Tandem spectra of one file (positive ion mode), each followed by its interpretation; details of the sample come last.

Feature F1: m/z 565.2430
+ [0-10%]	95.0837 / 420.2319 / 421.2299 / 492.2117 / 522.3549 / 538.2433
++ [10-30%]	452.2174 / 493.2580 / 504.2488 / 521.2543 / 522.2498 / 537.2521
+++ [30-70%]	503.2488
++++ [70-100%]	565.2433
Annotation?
Mass differences fit CO2 to 521.2543. Formula: undetermined. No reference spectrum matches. RT = 7.8 min

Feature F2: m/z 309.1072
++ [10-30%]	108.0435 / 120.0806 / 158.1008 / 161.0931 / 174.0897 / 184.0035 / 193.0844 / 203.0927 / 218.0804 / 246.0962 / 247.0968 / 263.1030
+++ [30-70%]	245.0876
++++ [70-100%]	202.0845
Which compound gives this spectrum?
Tentative composition C14H17N2O6+. RT = 2.3 min

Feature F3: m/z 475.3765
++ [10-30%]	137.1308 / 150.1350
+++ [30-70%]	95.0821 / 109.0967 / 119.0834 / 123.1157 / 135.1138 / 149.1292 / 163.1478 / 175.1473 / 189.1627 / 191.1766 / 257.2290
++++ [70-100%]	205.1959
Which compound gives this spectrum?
Ion formula C30H51O4+; adduct and structure open. Some main peaks are unassigned, so the spectrum may be mixed. RT = 7.7 min

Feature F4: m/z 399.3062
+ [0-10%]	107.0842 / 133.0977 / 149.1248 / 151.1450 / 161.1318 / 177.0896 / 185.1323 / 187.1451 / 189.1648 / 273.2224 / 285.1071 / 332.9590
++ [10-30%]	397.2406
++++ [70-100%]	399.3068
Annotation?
Fragments with one fitting formula: 161.1318 C12H17+. Formula: undetermined. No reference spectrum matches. RT = 7.0 min

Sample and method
Sample origin: Atta texana
MS platform: maXis
Study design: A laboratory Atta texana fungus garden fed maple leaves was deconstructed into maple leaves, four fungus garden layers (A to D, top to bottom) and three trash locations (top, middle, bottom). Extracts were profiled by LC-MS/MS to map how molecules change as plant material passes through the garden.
Material: fungus garden
Extract: dichloromethane-methanol (2:1)
Setting: fungus garden layer C
Method: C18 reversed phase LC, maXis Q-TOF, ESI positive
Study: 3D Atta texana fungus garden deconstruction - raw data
